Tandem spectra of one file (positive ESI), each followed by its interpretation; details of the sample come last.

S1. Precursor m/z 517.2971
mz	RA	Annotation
86.0961	38.2	C5H12N+
102.0566	34.8
110.0720	49.0
120.0804	52.2	C8H10N+
129.1033	66.1
173.1263	48.3
186.0882	100.0
201.1215	56.5
269.1222	81.7	C10H21O8+
287.1346	57.8	C11H19N4O5+
Call: Ion formula probably C22H41N6O8+. This scan alone may not settle the call. Estimated probability 0.64. RT = 3.2 min

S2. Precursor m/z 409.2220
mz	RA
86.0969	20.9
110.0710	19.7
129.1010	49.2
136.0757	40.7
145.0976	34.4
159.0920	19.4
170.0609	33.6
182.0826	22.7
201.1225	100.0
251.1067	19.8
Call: Small ions: 136.0757 C8H10NO+, 110.0710 C5H8N3+. Often a marker: 136.0757 (tyrosine immonium), 110.0710 (histidine immonium); isomers are possible. RT = 3.1 min

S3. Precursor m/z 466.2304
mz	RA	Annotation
120.0804	100.0	C8H10N+
129.1014	38.4	C6H13N2O+
136.0757	41.2	C8H10NO+
202.0797	49.2
207.1131	34.2
215.1376	28.8	C10H19N2O3+
228.1313	27.3
244.1290	31.3	C10H18N3O4+
265.1541	76.9	C14H21N2O3+
349.1486	37.9	C16H21N4O5+ loss of C5H11NO2
Call: Ion formula probably C21H32N5O7+. This scan alone may not settle the call. Estimated probability 0.64. RT = 3.2 min

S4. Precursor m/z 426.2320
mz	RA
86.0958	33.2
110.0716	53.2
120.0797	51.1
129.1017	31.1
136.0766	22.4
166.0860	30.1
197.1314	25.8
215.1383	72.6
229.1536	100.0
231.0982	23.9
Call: Small ions: 166.0860 C9H12NO2+, 129.1017 C6H13N2O+, 86.0958 C5H12N+. Often a marker: 86.0958 (leucine or isoleucine immonium); isomers are possible. RT = 3.1 min

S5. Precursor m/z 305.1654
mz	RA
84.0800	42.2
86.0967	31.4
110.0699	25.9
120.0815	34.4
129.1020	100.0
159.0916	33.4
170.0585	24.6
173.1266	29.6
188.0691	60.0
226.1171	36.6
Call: Small ions: 159.0916 C10H11N2+, 129.1020 C6H13N2O+, 86.0967 C5H12N+, 84.0800 C5H10N+. Often a marker: 159.0916 (tryptophan immonium), 86.0967 (leucine or isoleucine immonium), 84.0800 (lysine or pipecolate immonium); isomers are possible. RT = 3.2 min

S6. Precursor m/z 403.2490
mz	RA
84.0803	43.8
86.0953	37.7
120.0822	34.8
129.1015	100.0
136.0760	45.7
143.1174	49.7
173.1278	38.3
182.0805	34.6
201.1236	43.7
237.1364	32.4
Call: Small ions: 173.1278 C8H17N2O2+, 143.1174 C7H15N2O+, 129.1015 C6H13N2O+, 84.0803 C5H10N+. Often a marker: 84.0803 (lysine or pipecolate immonium); isomers are possible. RT = 3.0 min

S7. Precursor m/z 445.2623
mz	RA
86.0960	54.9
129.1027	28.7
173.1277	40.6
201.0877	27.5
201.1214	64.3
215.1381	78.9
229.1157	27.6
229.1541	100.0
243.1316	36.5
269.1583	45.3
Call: Small ions: 173.1277 C8H17N2O2+, 86.0960 C5H12N+. Often a marker: 86.0960 (leucine or isoleucine immonium); isomers are possible. RT = 3.3 min

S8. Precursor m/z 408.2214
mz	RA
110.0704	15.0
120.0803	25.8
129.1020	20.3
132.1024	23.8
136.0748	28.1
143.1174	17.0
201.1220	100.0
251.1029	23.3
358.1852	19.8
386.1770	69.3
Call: Small ions: 143.1174 C7H15N2O+, 129.1020 C6H13N2O+, 120.0803 C8H10N+, 110.0704 C5H8N3+. Often a marker: 120.0803 (phenylalanine immonium); isomers are possible. RT = 3.1 min

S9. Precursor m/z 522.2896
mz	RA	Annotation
120.0816	62.0
129.1013	70.6	C6H13N2O+
136.0742	54.2	C6H8N4+•
187.1068	45.9	C8H15N2O3+
201.1232	100.0	C9H17N2O3+
243.1327	54.3	C11H19N2O4+
245.0761	51.3	C9H13N2O6+
279.0960	55.6	C13H15N2O5+
279.1326	46.4	C14H19N2O4+
296.1215	62.7	C11H19N3NaO5+
Call: Ion formula probably C23H41N5NaO7+. This ion alone may not settle the call. Estimated probability 0.58. RT = 3.1 min

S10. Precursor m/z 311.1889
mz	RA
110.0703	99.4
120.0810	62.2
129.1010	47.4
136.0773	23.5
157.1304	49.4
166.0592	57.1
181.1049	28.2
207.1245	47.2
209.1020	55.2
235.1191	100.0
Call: Small ions: 120.0810 C8H10N+, 110.0703 C5H8N3+. Often a marker: 120.0810 (phenylalanine immonium), 110.0703 (histidine immonium); isomers are possible. RT = 3.1 min

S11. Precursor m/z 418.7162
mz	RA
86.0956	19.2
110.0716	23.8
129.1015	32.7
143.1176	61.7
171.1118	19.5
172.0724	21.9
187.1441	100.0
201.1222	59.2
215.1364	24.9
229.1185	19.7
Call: Small ions: 143.1176 C7H15N2O+, 129.1015 C6H13N2O+, 86.0956 C5H12N+. Often a marker: 86.0956 (leucine or isoleucine immonium); isomers are possible. RT = 3.1 min

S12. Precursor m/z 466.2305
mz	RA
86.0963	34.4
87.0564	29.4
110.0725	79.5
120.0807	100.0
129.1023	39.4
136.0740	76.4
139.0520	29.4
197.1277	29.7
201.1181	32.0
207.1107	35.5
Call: Small ions: 129.1023 C6H13N2O+, 120.0807 C8H10N+, 86.0963 C5H12N+. Often a marker: 120.0807 (phenylalanine immonium), 86.0963 (leucine or isoleucine immonium); isomers are possible. RT = 3.1 min

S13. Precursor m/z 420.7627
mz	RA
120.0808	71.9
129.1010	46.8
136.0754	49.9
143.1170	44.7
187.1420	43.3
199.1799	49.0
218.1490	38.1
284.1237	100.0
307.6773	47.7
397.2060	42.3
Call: Small ions: 136.0754 C8H10NO+, 120.0808 C8H10N+. Often a marker: 136.0754 (tyrosine immonium), 120.0808 (phenylalanine immonium); isomers are possible. RT = 3.3 min

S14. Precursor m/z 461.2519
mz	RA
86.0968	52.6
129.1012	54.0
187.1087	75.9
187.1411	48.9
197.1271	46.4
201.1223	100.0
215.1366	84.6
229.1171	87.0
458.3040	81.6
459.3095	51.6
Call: Small ions: 86.0968 C5H12N+. Often a marker: 86.0968 (leucine or isoleucine immonium); isomers are possible. RT = 3.2 min

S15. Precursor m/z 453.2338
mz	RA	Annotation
86.0953	9.8	C5H12N+
110.0717	13.2	C5H8N3+
120.0816	16.2
129.1020	14.7	C6H13N2O+
136.0756	100.0	C8H10NO+
137.0770	9.0
173.1280	59.9	C8H17N2O2+
181.1068	16.9
209.1030	8.7	C9H13N4O2+
304.1740	8.9	C14H26NO6+ loss of C7H7N3O
Call: Tentatively CC(C)CC(NC(=O)C(N)CO)C(=O)NC(Cc1ccc(O)cc1)C(=O)NC(C)C(=O)O or a related isomer (C21H32N4O7, [M+H]+). Class: Polypeptides. Estimated probability 0.52. RT = 3.1 min.
Possible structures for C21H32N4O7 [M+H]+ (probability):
16% CC(C)CC(NC(=O)C(N)CO)C(=O)NC(Cc1ccc(O)cc1)C(=O)NC(C)C(=O)O
4% CCC(C)C(NC(=O)C(N)CO)C(=O)NC(Cc1ccc(O)cc1)C(=O)NC(C)C(=O)O (in silico)
80% none of these

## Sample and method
Organism or sample type: Homo sapiens
Acquired on: maXis
Preparation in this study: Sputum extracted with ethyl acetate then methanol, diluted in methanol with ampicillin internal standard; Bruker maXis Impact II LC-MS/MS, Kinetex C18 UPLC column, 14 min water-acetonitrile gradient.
Material: sputum
Extract: ethyl acetate and methanol
Method: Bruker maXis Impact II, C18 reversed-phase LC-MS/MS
Clinical group: cystic fibrosis
Data set: Longitudinal CF Sputum Samples
Tags: Cystic Fibrosis
